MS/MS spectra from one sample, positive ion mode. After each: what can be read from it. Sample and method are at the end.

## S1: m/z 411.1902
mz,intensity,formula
72.0809,4,
89.0386,5,C7H5+
114.9173,4,
117.0334,18,C8H5O+
119.0489,10,C8H7O+
145.0282,55,C9H5O2+
147.0439,54,C9H7O2+ coumaroyl acylium
149.0598,7,C9H9O2+
177.0544,100,C10H9O3+ feruloyl acylium
218.1187,6,
235.1441,27,C13H19N2O2+
248.1273,4,C14H18NO3+
265.1543,25,C14H21N2O3+
411.1906,8,C23H27N2O5+ (precursor)
-> [M+H]+ of C23H26N2O5, probably COc1cc(C=CC(=O)NCCCCNC(=O)C=Cc2ccc(O)cc2)ccc1O. Likely class: Cinnamic acids and derivatives. Estimated probability 0.73. RT 4.8 min.
Structure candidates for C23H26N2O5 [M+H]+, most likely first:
- 73% COc1cc(C=CC(=O)NCCCCNC(=O)C=Cc2ccc(O)cc2)ccc1O
- 4% Coumaroyl feruloylputrescine, COc1cc(C=CC(=O)N(CCCCN)C(=O)C=Cc2ccc(O)cc2)ccc1O
- 23% not listed

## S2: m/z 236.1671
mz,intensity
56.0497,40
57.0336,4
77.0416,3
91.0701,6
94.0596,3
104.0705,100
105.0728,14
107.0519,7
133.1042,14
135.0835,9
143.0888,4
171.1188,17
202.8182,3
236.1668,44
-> Formula candidates: C11H26NO2S+ 0.72. If right, neutral C11H25NO2S, [M+H]+. Assuming C11H26NO2S+: fragment formulas: 135.0835 C6H15OS+, 133.1042 C7H17S+, 107.0519 C4H11OS+, 104.0705 C4H10NO2+, 57.0336 C3H5O+, 56.0497 C3H6N+. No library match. RT 4.8 min.

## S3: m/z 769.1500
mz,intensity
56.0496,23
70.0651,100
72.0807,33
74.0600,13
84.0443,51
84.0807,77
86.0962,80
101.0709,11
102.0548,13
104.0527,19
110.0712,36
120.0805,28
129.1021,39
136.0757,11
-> Low-mass fragments fit 136.0757 C8H10NO+, 129.1021 C6H13N2O+, 120.0805 C8H10N+, 110.0712 C5H8N3+, 102.0548 C4H8NO2+, 101.0709 C4H9N2O+, 86.0962 C5H12N+, 84.0807 C5H10N+, 84.0443 C4H6NO+, 74.0600 C3H8NO+, 72.0807 C4H10N+, 70.0651 C4H8N+, 56.0496 C3H6N+. Often a marker: 120.0805 (phenylalanine immonium), 110.0712 (histidine immonium), 86.0962 (leucine or isoleucine immonium); isomers are possible. Formula: undetermined. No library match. RT 4.8 min.

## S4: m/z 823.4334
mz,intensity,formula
70.0651,100,C4H8N+
72.0807,55,C4H10N+
84.0807,9,C5H10N+
86.0963,8,C5H12N+
120.0806,24,C8H10N+
171.1124,13,C8H15N2O2+
181.0969,36,C9H13N2O2+
199.1072,8,C9H15N2O3+
214.1182,11,C9H16N3O3+
280.1650,14,C14H22N3O3+
394.2079,16,
493.2760,25,
511.2872,9,C23H39N6O7+
610.3250,14,
-> Likely formula C41H58N8O10 ([M+H]+, ion C41H59N8O10+). Estimated probability 0.83. RT 4.8 min.

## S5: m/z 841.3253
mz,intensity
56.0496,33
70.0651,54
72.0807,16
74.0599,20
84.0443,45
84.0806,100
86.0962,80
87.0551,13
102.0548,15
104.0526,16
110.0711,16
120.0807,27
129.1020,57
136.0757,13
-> Low-mass fragments fit 136.0757 C8H10NO+, 129.1020 C6H13N2O+, 120.0807 C8H10N+, 110.0711 C5H8N3+, 102.0548 C4H8NO2+, 87.0551 C3H7N2O+, 86.0962 C5H12N+, 84.0806 C5H10N+, 84.0443 C4H6NO+, 74.0599 C3H8NO+, 72.0807 C4H10N+, 70.0651 C4H8N+, 56.0496 C3H6N+. Often a marker: 120.0807 (phenylalanine immonium), 110.0711 (histidine immonium), 86.0962 (leucine or isoleucine immonium); isomers are possible. Formula: undetermined. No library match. RT 4.8 min.

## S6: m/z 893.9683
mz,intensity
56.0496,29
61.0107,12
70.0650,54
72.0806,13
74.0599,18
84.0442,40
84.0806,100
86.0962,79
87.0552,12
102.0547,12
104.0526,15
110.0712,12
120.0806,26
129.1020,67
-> Low-mass fragments fit 129.1020 C6H13N2O+, 120.0806 C8H10N+, 110.0712 C5H8N3+, 102.0547 C4H8NO2+, 87.0552 C3H7N2O+, 86.0962 C5H12N+, 84.0806 C5H10N+, 84.0442 C4H6NO+, 74.0599 C3H8NO+, 72.0806 C4H10N+, 70.0650 C4H8N+, 56.0496 C3H6N+. Often a marker: 120.0806 (phenylalanine immonium), 86.0962 (leucine or isoleucine immonium), 84.0806 (lysine or pipecolate immonium); isomers are possible. Formula: undetermined. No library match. RT 4.8 min.

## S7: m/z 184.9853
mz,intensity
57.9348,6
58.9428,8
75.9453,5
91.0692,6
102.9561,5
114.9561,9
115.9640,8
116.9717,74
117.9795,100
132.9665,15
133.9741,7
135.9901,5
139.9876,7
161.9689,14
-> Reads as inorganic or metal-containing ion. Estimated probability 0.80. RT 4.8 min.

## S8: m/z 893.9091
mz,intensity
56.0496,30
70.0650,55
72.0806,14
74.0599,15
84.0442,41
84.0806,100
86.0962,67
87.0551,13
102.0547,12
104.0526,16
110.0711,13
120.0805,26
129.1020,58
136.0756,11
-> Low-mass fragments fit 136.0756 C8H10NO+, 129.1020 C6H13N2O+, 120.0805 C8H10N+, 110.0711 C5H8N3+, 102.0547 C4H8NO2+, 87.0551 C3H7N2O+, 86.0962 C5H12N+, 84.0806 C5H10N+, 84.0442 C4H6NO+, 74.0599 C3H8NO+, 72.0806 C4H10N+, 70.0650 C4H8N+, 56.0496 C3H6N+. Often a marker: 120.0805 (phenylalanine immonium), 86.0962 (leucine or isoleucine immonium), 84.0806 (lysine or pipecolate immonium); isomers are possible. Formula: undetermined. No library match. RT 4.8 min.

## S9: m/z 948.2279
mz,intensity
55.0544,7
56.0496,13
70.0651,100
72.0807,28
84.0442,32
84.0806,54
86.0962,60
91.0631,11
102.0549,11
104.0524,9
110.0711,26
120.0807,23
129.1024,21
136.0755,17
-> Low-mass fragments fit 136.0755 C8H10NO+, 129.1024 C6H13N2O+, 120.0807 C8H10N+, 110.0711 C5H8N3+, 102.0549 C4H8NO2+, 86.0962 C5H12N+, 84.0806 C5H10N+, 84.0442 C4H6NO+, 72.0807 C4H10N+, 70.0651 C4H8N+, 56.0496 C3H6N+, 55.0544 C4H7+. Often a marker: 136.0755 (tyrosine immonium), 120.0807 (phenylalanine immonium), 110.0711 (histidine immonium); isomers are possible. Formula: undetermined. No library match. RT 4.8 min.

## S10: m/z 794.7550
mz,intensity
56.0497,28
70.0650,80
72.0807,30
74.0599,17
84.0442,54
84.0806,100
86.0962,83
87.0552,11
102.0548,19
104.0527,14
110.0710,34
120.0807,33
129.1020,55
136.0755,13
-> Low-mass fragments fit 136.0755 C8H10NO+, 129.1020 C6H13N2O+, 120.0807 C8H10N+, 110.0710 C5H8N3+, 102.0548 C4H8NO2+, 87.0552 C3H7N2O+, 86.0962 C5H12N+, 84.0806 C5H10N+, 84.0442 C4H6NO+, 74.0599 C3H8NO+, 72.0807 C4H10N+, 70.0650 C4H8N+, 56.0497 C3H6N+. Often a marker: 120.0807 (phenylalanine immonium), 110.0710 (histidine immonium), 86.0962 (leucine or isoleucine immonium); isomers are possible. Formula: undetermined. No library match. RT 4.8 min.

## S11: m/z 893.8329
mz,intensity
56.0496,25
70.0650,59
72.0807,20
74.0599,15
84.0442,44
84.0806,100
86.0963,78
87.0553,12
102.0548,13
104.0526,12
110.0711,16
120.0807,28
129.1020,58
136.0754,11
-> Low-mass fragments fit 136.0754 C8H10NO+, 129.1020 C6H13N2O+, 120.0807 C8H10N+, 110.0711 C5H8N3+, 102.0548 C4H8NO2+, 87.0553 C3H7N2O+, 86.0963 C5H12N+, 84.0806 C5H10N+, 84.0442 C4H6NO+, 74.0599 C3H8NO+, 72.0807 C4H10N+, 70.0650 C4H8N+, 56.0496 C3H6N+. Often a marker: 120.0807 (phenylalanine immonium), 110.0711 (histidine immonium), 86.0963 (leucine or isoleucine immonium); isomers are possible. Formula: undetermined. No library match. RT 4.8 min.

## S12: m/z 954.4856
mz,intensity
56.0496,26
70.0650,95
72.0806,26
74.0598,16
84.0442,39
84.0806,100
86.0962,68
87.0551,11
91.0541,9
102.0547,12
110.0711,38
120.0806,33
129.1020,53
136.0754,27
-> Low-mass fragments fit 136.0754 C8H10NO+, 129.1020 C6H13N2O+, 120.0806 C8H10N+, 110.0711 C5H8N3+, 102.0547 C4H8NO2+, 91.0541 C7H7+, 87.0551 C3H7N2O+, 86.0962 C5H12N+, 84.0806 C5H10N+, 84.0442 C4H6NO+, 74.0598 C3H8NO+, 72.0806 C4H10N+, 70.0650 C4H8N+, 56.0496 C3H6N+. Often a marker: 136.0754 (tyrosine immonium), 120.0806 (phenylalanine immonium), 110.0711 (histidine immonium); isomers are possible. Formula: undetermined. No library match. RT 4.8 min.

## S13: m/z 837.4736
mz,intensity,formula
56.0497,12,C3H6N+
70.0650,100,C4H8N+
72.0807,24,C4H10N+
83.0601,9,C4H7N2+
84.0442,24,C4H6NO+
84.0806,67,C5H10N+
86.0962,44,C5H12N+
102.0547,7,C4H8NO2+
110.0711,46,C5H8N3+
120.0805,22,C8H10N+
129.1020,33,C6H13N2O+
130.0652,10,C9H8N+
136.0756,15,C8H10NO+
159.0914,11,C10H11N2+
-> Likely formula C21H33N3O5 ([2M+Na]+, ion C42H66N6NaO10+). This ion alone may not settle the call. Estimated probability 0.72. RT 4.8 min.

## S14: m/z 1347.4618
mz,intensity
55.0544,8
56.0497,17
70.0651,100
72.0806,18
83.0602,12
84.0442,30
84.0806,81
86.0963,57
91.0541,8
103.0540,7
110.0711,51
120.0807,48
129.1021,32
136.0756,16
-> Low-mass fragments fit 136.0756 C8H10NO+, 129.1021 C6H13N2O+, 120.0807 C8H10N+, 110.0711 C5H8N3+, 103.0540 C8H7+, 91.0541 C7H7+, 86.0963 C5H12N+, 84.0806 C5H10N+, 84.0442 C4H6NO+, 83.0602 C4H7N2+, 72.0806 C4H10N+, 70.0651 C4H8N+, 56.0497 C3H6N+, 55.0544 C4H7+. Often a marker: 136.0756 (tyrosine immonium), 120.0807 (phenylalanine immonium), 110.0711 (histidine immonium); isomers are possible. Formula: undetermined. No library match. RT 4.9 min.

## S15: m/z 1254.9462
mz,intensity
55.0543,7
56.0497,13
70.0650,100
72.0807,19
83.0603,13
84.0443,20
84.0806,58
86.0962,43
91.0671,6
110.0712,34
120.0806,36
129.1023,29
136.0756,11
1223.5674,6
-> Low-mass fragments fit 136.0756 C8H10NO+, 129.1023 C6H13N2O+, 120.0806 C8H10N+, 110.0712 C5H8N3+, 86.0962 C5H12N+, 84.0806 C5H10N+, 84.0443 C4H6NO+, 83.0603 C4H7N2+, 72.0807 C4H10N+, 70.0650 C4H8N+, 56.0497 C3H6N+, 55.0543 C4H7+. Often a marker: 120.0806 (phenylalanine immonium), 110.0712 (histidine immonium), 86.0962 (leucine or isoleucine immonium); isomers are possible. Formula: undetermined. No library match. RT 4.9 min.

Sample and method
Organism or sample type: Mus musculus
MS platform: Q Exactive
Study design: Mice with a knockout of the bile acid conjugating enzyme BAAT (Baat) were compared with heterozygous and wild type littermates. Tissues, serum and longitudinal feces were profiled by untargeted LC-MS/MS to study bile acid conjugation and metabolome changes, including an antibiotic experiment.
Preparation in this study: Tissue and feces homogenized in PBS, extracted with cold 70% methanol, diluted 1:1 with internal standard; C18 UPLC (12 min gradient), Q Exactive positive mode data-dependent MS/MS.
Extract: 70% methanol
Material: ileum
Dataset: BAAT knockout mouse metabolome
